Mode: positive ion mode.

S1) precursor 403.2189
{"mz": [56.0498, 60.0447, 70.0652, 72.0809, 84.0444, 84.0808, 86.0964, 98.0601, 102.0548, 110.0713, 116.0704, 129.1022, 130.0862, 131.0814, 157.0975, 211.1444, 240.1334, 243.1339, 254.1502, 257.1501, 261.1449, 275.1595], "intensity": [5, 4, 21, 15, 17, 100, 35, 7, 5, 3, 6, 36, 3, 3, 3, 4, 3, 4, 8, 7, 4, 4], "assignment": ["C3H6N+", "C2H6NO+", "C4H8N+", "C4H10N+", "C4H6NO+", "C5H10N+", "C5H12N+", "C5H8NO+", "C4H8NO2+", "", "C5H10NO2+", "C6H13N2O+", "", "", "", "C11H19N2O2+", "", "", "C12H20N3O3+", "C12H21N2O4+", "", ""]}
What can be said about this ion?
Ion C17H31N4O7+, likely [M+H]+ of C17H30N4O7; structure open. This scan alone may not settle the call. Confidence 0.91. RT = 1.8 min

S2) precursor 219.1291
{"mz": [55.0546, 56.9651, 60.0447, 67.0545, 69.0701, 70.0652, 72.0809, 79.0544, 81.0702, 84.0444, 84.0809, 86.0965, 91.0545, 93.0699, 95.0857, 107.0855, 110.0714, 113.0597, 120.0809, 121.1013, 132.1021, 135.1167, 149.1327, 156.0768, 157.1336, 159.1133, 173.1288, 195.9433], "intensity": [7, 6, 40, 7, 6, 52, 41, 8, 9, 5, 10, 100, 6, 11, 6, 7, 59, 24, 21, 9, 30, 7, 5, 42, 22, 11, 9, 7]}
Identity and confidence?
Small ions: 157.1336 C8H17N2O+, 86.0965 C5H12N+, 84.0809 C5H10N+, 72.0809 C4H10N+, 70.0652 C4H8N+, 60.0447 C2H6NO+. Possible markers: 86.0965 (leucine or isoleucine immonium), 70.0652 (proline immonium). RT = 1.5 min

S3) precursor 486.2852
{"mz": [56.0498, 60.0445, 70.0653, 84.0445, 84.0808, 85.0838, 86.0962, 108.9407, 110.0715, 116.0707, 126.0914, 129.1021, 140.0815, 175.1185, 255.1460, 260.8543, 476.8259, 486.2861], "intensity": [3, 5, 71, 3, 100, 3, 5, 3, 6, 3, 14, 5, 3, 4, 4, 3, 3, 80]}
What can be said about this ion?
Small ions: 129.1021 C6H13N2O+, 126.0914 C7H12NO+, 110.0715 C5H8N3+, 84.0808 C5H10N+, 70.0653 C4H8N+, 60.0445 C2H6NO+. Possible markers: 84.0808 (lysine or pipecolate immonium), 70.0653 (proline immonium). RT = 1.7 min

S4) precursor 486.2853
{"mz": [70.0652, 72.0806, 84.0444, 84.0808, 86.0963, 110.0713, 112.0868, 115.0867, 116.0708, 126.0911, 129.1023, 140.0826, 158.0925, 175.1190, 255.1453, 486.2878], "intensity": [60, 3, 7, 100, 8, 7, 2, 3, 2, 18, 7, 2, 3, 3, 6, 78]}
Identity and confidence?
Small ions: 129.1023 C6H13N2O+, 126.0911 C7H12NO+, 110.0713 C5H8N3+, 86.0963 C5H12N+, 84.0808 C5H10N+, 84.0444 C4H6NO+, 70.0652 C4H8N+. Possible markers: 84.0808 (lysine or pipecolate immonium), 70.0652 (proline immonium). RT = 1.4 min

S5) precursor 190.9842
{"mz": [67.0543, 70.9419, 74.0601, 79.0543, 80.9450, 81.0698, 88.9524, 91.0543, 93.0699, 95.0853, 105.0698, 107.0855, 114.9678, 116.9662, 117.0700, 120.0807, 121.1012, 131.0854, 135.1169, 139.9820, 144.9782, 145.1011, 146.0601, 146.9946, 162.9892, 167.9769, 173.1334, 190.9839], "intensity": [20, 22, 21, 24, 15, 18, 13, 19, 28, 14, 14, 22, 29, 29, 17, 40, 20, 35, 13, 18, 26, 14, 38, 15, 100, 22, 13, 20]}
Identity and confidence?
Neutral losses: CO to 162.9892, CO2 to 146.9946, CH2O2 to 144.9782. RT = 2.1 min

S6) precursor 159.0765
{"mz": [55.9347, 57.0339, 60.0447, 67.0544, 70.0652, 71.0493, 72.0808, 72.9371, 84.0808, 85.0284, 86.0601, 86.0964, 95.0856, 107.9505, 113.0710, 114.0551, 114.0915, 115.0865, 116.9663, 128.9508, 129.1024, 130.0653, 130.0864, 130.9819, 132.0808, 135.9456, 142.1228, 159.0772], "intensity": [18, 4, 6, 4, 100, 6, 7, 5, 14, 7, 5, 7, 9, 4, 53, 12, 4, 4, 12, 11, 4, 5, 4, 30, 18, 6, 6, 12], "assignment": ["", "", "C2H6NO+", "C5H7+", "C4H8N+", "C4H7O+", "C4H10N+", "", "C5H10N+", "C4H5O2+", "C4H8NO+", "", "", "", "C5H9N2O+", "C5H8NO2+", "", "", "", "", "", "", "", "", "", "", "", "C6H11N2O3+ (precursor)"]}
Annotation?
Ion C6H11N2O3+, likely [M+H]+ of C6H10N2O3; structure open. Confidence 0.77. RT = 0.8 min

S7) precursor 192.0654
{"mz": [128.0494, 132.0445, 146.0600, 174.0547, 177.0241, 192.0653], "intensity": [3, 3, 100, 6, 3, 3], "assignment": ["", "", "C9H8NO+", "C10H8NO2+", "", "C10H10NO3+ (precursor)"]}
What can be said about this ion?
Tentatively (2-oxo-2,3-dihydro-1H-indol-3-yl)acetic acid, O=C(O)CC1C(O)=Nc2ccccc21 or a related isomer (C10H9NO3, [M+H]+). Likely class: Indoles and derivatives. Confidence 0.67. RT = 2.7 min.
Chance of each structure for C10H9NO3 [M+H]+: 44% (2-oxo-2,3-dihydro-1H-indol-3-yl)acetic acid, O=C(O)CC1C(O)=Nc2ccccc21; 3% 4-hydroxy-1,2-dihydroquinoline-2-carboxylic acid, O=C(O)C1C=C(O)c2ccccc2N1; 53% not listed

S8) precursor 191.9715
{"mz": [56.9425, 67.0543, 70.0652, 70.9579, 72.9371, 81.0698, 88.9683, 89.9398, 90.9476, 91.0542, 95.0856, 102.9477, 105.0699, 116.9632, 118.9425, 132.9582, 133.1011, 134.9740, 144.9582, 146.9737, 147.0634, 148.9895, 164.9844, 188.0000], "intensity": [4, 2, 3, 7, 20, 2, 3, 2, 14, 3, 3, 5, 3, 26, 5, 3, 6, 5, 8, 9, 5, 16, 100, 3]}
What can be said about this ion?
Reads as inorganic or metal-containing ion. Confidence 0.80. RT = 2.1 min

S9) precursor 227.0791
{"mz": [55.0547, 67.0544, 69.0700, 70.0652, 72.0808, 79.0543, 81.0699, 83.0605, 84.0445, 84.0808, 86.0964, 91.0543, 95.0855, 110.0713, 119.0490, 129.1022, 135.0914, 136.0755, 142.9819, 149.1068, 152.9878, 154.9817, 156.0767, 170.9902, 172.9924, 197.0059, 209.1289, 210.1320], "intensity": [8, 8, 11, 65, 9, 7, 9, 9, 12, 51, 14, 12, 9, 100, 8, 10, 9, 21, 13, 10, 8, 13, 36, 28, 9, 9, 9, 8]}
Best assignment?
Best ion formula, uncertain: C8H16KN2O3+. Another ion of the same compound would help confirm this. RT = 0.4 min

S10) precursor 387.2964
{"mz": [56.0498, 60.0447, 70.0652, 72.0808, 84.0444, 84.0808, 85.0648, 86.0964, 110.0713, 112.0869, 120.0807, 129.1023, 129.1386, 138.1278, 175.1191, 183.1493, 228.2069, 256.2018, 274.2129, 387.2987], "intensity": [3, 3, 33, 10, 7, 100, 2, 6, 4, 3, 3, 4, 6, 5, 2, 10, 5, 3, 6, 58], "assignment": ["", "", "C4H8N+", "C4H10N+", "C4H6NO+", "C5H10N+", "", "C5H12N+", "C5H8N3+", "", "", "C6H13N2O+", "C7H17N2+", "C9H16N+", "", "C10H19N2O+", "C12H26N3O+", "", "C13H28N3O3+", "C19H39N4O4+ (precursor)"]}
What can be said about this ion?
Ion C19H39N4O4+, likely [M+H]+ of C19H38N4O4; structure open. Likely class: Carboxylic acids and derivatives. Confidence 0.86. RT = 2.2 min.
Chance of each structure for C19H38N4O4 [M+H]+: 5% CCC(C)C(NC(=O)C(NC(=O)C(N)CCCCN(C)C)C(C)C)C(=O)O (in silico); 5% CC(C)CC(NC(=O)C(NC(=O)C(N)CCCCN(C)C)C(C)C)C(=O)O (in silico); 90% not listed

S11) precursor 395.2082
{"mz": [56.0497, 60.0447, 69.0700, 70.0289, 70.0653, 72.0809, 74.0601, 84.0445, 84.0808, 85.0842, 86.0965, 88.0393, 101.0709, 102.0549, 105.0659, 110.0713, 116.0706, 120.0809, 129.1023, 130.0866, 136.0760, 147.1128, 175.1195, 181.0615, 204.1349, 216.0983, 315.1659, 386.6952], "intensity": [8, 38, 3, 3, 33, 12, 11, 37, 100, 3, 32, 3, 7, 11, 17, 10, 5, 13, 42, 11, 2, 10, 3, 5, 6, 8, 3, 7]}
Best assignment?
Small ions: 147.1128 C6H15N2O2+, 130.0866 C6H12NO2+, 129.1023 C6H13N2O+, 120.0809 C8H10N+, 116.0706 C5H10NO2+, 110.0713 C5H8N3+, 105.0659 C3H9N2O2+, 102.0549 C4H8NO2+, 101.0709 C4H9N2O+, 86.0965 C5H12N+, 84.0808 C5H10N+, 84.0445 C4H6NO+, 74.0601 C3H8NO+, 72.0809 C4H10N+, 70.0653 C4H8N+, 60.0447 C2H6NO+, 56.0497 C3H6N+. Possible markers: 86.0965 (leucine or isoleucine immonium), 84.0808 (lysine or pipecolate immonium), 84.0445 (glutamate or glutamine fragment). Candidate ion formulas, none certain: C22H27N4O3+, score 0.17. RT = 0.8 min

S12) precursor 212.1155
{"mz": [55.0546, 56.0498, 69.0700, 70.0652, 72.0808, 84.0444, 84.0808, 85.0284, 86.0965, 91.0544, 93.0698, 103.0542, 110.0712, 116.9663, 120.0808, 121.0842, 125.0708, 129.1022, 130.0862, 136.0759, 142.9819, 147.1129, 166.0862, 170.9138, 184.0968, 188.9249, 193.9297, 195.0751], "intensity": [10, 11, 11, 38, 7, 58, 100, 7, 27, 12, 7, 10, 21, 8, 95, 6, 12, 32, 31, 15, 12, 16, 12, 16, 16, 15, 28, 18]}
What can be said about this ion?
Small ions: 147.1129 C6H15N2O2+, 136.0759 C8H10NO+, 129.1022 C6H13N2O+, 125.0708 C6H9N2O+, 120.0808 C8H10N+, 110.0712 C5H8N3+, 103.0542 C8H7+, 93.0698 C7H9+, 91.0544 C7H7+, 86.0965 C5H12N+, 84.0808 C5H10N+, 72.0808 C4H10N+, 70.0652 C4H8N+, 69.0700 C5H9+, 56.0498 C3H6N+, 55.0546 C4H7+. Possible markers: 120.0808 (phenylalanine immonium), 110.0712 (histidine immonium), 86.0965 (leucine or isoleucine immonium). RT = 1.0 min

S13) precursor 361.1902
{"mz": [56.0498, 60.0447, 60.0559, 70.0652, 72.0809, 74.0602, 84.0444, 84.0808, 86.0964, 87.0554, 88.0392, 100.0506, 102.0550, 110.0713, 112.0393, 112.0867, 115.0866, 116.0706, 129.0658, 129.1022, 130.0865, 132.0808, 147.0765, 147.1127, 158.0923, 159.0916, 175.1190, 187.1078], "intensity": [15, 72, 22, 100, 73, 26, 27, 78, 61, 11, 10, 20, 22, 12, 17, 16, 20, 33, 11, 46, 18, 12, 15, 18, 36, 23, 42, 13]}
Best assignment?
Candidate ion formulas, none certain: C15H29N4O4S+, score 0.54; C23H25N2O2+, score 0.13. The first would be C15H28N4O4S as [M+H]+. If C15H29N4O4S+: peaks explained: 187.1078 C8H15N2O3+, 175.1190 C6H15N4O2+, 159.0916 C10H11N2+, 158.0923 C6H12N3O2+, 147.1127 C6H15N2O2+, 147.0765 C5H11N2O3+, 132.0808 C9H10N+, 130.0865 C6H12NO2+, 129.1022 C6H13N2O+, 129.0658 C5H9N2O2+, 116.0706 C5H10NO2+, 115.0866 C5H11N2O+, 112.0867 C5H10N3+, 112.0393 C5H6NO2+, 110.0713 C5H8N3+, 102.0550 C4H8NO2+, 100.0506 C3H6N3O+, 88.0392 C3H6NO2+, 87.0554 C3H7N2O+, 86.0964 C5H12N+, 84.0808 C5H10N+, 84.0444 C4H6NO+, 74.0602 C3H8NO+, 72.0809 C4H10N+, 70.0652 C4H8N+, 60.0447 C2H6NO+, 56.0498 C3H6N+. RT = 0.7 min

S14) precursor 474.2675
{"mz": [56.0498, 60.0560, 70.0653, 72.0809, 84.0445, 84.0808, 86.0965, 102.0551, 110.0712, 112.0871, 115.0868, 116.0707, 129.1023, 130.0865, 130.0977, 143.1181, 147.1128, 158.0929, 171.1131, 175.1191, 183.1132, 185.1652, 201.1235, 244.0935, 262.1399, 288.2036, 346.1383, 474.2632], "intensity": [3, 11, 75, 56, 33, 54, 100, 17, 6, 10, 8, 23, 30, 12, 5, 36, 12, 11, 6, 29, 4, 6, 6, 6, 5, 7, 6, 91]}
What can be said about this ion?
Small ions: 171.1131 C8H15N2O2+, 147.1128 C6H15N2O2+, 143.1181 C7H15N2O+, 130.0865 C6H12NO2+, 129.1023 C6H13N2O+, 116.0707 C5H10NO2+, 115.0868 C5H11N2O+, 112.0871 C5H10N3+, 110.0712 C5H8N3+, 102.0551 C4H8NO2+, 86.0965 C5H12N+, 84.0808 C5H10N+, 84.0445 C4H6NO+, 72.0809 C4H10N+, 70.0653 C4H8N+. Possible markers: 86.0965 (leucine or isoleucine immonium), 84.0808 (lysine or pipecolate immonium), 84.0445 (glutamate or glutamine fragment). RT = 0.7 min

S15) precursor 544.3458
{"mz": [57.8960, 70.0654, 72.0808, 84.0444, 84.0808, 86.0964, 101.0710, 110.0715, 129.0659, 129.1024, 130.0864, 141.1025, 147.1132, 164.0817, 171.1132, 185.1648, 186.1246, 187.1079, 204.1347, 213.1603, 266.1258, 270.1809, 275.1711, 332.1931, 544.3457], "intensity": [2, 19, 54, 6, 76, 82, 5, 14, 4, 47, 29, 3, 18, 2, 4, 30, 10, 3, 24, 10, 5, 6, 4, 20, 100], "assignment": ["", "C4H8N+", "C4H10N+", "C4H6NO+", "C5H10N+", "C5H12N+", "C4H9N2O+", "C5H8N3+", "C5H9N2O2+", "C6H13N2O+", "C6H12NO2+", "", "C6H15N2O2+", "", "C8H15N2O2+", "C10H21N2O+", "", "", "C8H18N3O3+", "C11H21N2O2+", "", "C13H24N3O3+", "C11H23N4O4+", "C13H26N5O5+", "C24H46N7O7+ (precursor)"]}
Identity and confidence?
Best ion formula, uncertain: C24H46N7O7+. Confidence 0.70. RT = 1.1 min

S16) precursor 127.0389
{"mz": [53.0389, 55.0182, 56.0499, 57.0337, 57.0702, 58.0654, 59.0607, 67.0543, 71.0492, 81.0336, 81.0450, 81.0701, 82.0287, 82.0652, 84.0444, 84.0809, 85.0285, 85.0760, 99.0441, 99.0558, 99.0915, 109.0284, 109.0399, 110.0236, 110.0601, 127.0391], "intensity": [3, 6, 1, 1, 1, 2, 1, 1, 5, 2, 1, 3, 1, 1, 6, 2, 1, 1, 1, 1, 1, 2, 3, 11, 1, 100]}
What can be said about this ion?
Neutral losses: H2O to 109.0284, CO to 99.0441, CH2O2 to 81.0336, C2H2O3 to 53.0389. Small ions: 109.0284 C6H5O2+, 99.0441 C5H7O2+, 85.0285 C4H5O2+, 82.0287 C4H4NO+, 81.0450 C4H5N2+, 81.0336 C5H5O+, 71.0492 C4H7O+, 67.0543 C5H7+, 57.0337 C3H5O+, 55.0182 C3H3O+, 53.0389 C4H5+. RT = 3.4 min

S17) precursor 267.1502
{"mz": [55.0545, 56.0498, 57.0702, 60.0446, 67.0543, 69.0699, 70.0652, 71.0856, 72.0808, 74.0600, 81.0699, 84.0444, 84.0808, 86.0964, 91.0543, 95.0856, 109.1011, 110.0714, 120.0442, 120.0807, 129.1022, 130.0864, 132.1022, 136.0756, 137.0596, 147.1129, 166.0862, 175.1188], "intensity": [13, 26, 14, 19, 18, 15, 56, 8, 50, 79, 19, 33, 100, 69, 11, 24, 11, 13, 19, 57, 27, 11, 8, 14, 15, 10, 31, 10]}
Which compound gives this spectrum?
Small ions: 147.1129 C6H15N2O2+, 136.0756 C8H10NO+, 132.1022 C6H14NO2+, 130.0864 C6H12NO2+, 129.1022 C6H13N2O+, 120.0807 C8H10N+, 109.1011 C8H13+, 95.0856 C7H11+, 91.0543 C7H7+, 86.0964 C5H12N+, 84.0808 C5H10N+, 84.0444 C4H6NO+, 81.0699 C6H9+, 74.0600 C3H8NO+, 72.0808 C4H10N+, 71.0856 C5H11+, 70.0652 C4H8N+, 69.0699 C5H9+, 67.0543 C5H7+, 60.0446 C2H6NO+, 57.0702 C4H9+, 56.0498 C3H6N+, 55.0545 C4H7+. Possible markers: 120.0807 (phenylalanine immonium), 86.0964 (leucine or isoleucine immonium), 84.0808 (lysine or pipecolate immonium). RT = 1.3 min

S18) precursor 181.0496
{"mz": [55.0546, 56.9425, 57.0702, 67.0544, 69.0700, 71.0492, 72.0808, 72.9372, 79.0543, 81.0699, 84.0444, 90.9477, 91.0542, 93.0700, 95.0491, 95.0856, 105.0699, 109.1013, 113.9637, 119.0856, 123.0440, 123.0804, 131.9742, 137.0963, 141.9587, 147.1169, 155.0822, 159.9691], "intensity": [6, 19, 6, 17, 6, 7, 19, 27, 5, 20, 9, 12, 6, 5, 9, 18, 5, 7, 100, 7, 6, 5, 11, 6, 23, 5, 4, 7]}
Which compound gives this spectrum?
The ion is C9H9O4+. This scan alone may not settle the call. Some main peaks are unassigned, so the spectrum may be mixed. RT = 0.2 min

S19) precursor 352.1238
{"mz": [56.0498, 60.0447, 70.0652, 72.0808, 74.0601, 84.0445, 84.0808, 86.0965, 88.0396, 102.0551, 110.0714, 112.0392, 120.0808, 121.0285, 122.0271, 129.1024, 130.0864, 151.0388, 167.0341, 179.0332, 196.0610, 197.0447, 209.1401, 223.0201, 231.0433, 237.1350, 274.0925, 334.1129], "intensity": [15, 25, 86, 29, 14, 74, 100, 55, 18, 18, 47, 13, 38, 52, 27, 37, 23, 21, 18, 20, 14, 22, 21, 12, 14, 21, 84, 16], "assignment": ["C3H6N+", "C2H6NO+", "C4H8N+", "C4H10N+", "C3H8NO+", "C4H6NO+", "C5H10N+", "C5H12N+", "C3H6NO2+", "C4H8NO2+", "", "C5H6NO2+", "C8H10N+", "C7H5O2+", "", "", "C6H12NO2+", "C8H7O3+", "C8H7O4+", "C9H7O4+", "", "", "", "", "", "", "C11H16NO7+", "C13H20NO9+"]}
What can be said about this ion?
Best ion formula, uncertain: C13H22NO10+. Confidence 0.55. RT = 0.8 min.
Chance of each structure for C13H21NO10 [M+H]+: 18% N-Acetyl-9-O-acetylneuraminic acid, CC(=O)NC1C(O)CC(O)(C(=O)O)OC1C(O)C(O)COC(C)=O; 6% CC(=O)NC1C(OC(C)=O)CC(O)(C(=O)O)OC1C(O)C(O)CO; 5% 7-O-Acetyl-N-acetylneuraminic acid, CC(=O)NC1C(O)CC(O)(C(=O)O)OC1C(OC(C)=O)C(O)CO; 3% CC(=O)NC1C(O)CC(OC(C)=O)(C(=O)O)OC1C(O)C(O)CO; 3% CC(=O)N(C(C)=O)C1C(O)CC(O)(C(=O)O)OC1C(O)C(O)CO; 65% not listed

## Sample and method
Sample origin: Mus musculus
Instrument: Q Exactive
Sample metadata: health: Chagas disease; treatment: Trypanosoma cruzi infection; method: reverse phase C8, positive ESI, Q Exactive Plus, ddMS2; material: cecum tissue; time: 89 days post infection
Dataset: Mice GIMap Large-Intestine Positive
